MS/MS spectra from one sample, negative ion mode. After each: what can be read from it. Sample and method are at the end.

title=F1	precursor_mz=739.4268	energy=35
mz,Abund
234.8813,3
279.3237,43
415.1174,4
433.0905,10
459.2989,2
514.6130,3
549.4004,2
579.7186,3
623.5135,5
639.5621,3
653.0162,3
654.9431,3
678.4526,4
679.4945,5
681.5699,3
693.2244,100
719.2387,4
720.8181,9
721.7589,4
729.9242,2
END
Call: Tentative composition C39H63O13-. Some main peaks are unassigned, so the spectrum may be mixed. Retention time: 98.8 min.

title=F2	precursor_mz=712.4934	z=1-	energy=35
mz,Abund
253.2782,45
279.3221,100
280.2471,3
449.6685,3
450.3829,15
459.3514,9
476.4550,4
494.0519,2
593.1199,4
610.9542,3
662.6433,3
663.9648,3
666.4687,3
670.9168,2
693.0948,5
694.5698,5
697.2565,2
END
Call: Tentative composition C39H71NO8P-. Another ion of the same compound would help confirm this. Some main peaks are unassigned, so the spectrum may be mixed. Retention time: 95.6 min.

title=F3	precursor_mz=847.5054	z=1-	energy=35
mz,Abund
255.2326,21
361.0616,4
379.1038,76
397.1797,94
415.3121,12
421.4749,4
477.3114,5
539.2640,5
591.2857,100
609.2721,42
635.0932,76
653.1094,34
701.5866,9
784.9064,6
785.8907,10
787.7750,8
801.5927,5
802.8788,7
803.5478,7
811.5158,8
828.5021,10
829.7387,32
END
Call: Tentative composition C43H75O16-. Retention time: 100.9 min.
Peak assignments: 255.2326: C16H31O2-; 361.0616: C10H17O14-; 379.1038: C18H19O9-; 397.1797: C27H25O3-; 591.2857: C24H47O16-

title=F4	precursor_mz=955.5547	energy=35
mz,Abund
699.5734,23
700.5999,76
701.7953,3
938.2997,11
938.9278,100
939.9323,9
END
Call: Tentative composition C50H84O15P-. Some main peaks are unassigned, so the spectrum may be mixed. Retention time: 104.8 min.

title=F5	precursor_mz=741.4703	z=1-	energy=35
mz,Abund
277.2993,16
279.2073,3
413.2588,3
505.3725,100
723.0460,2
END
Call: Tentative composition C40H70O10P-. A better scan would help confirm this. Retention time: 98.0 min.

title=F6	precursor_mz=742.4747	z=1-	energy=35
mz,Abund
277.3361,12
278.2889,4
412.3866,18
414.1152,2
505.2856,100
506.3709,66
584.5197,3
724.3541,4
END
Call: Tentative composition C40H70O10P-. The selected precursor is its M+1 isotope peak. Retention time: 98.1 min.

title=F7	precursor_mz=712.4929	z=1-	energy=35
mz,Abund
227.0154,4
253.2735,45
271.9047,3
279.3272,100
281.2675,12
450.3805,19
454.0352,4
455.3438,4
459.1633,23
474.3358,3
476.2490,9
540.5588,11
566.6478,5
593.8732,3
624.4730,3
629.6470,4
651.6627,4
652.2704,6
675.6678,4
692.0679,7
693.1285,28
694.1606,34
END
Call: Tentative composition C39H71NO8P-. Some main peaks are unassigned, so the spectrum may be mixed. Retention time: 98.9 min.

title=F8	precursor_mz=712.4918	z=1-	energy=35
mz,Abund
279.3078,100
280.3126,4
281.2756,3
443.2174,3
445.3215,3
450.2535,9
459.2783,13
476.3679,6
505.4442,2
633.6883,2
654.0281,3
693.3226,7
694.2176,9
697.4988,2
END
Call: Tentative composition C39H71NO8P-. Retention time: 96.3 min.

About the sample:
Listed for the study as a whole: Petroselinum crispum, blank sample
Instrument: LTQ-FT (Thermo Fisher Scientific)
This injection: tissue: shoot; treatment: greenhouse grown, 34S labeled; cultivar: Paramount; organism: Petroselinum crispum
Dataset: LC-MS analysis of parsley
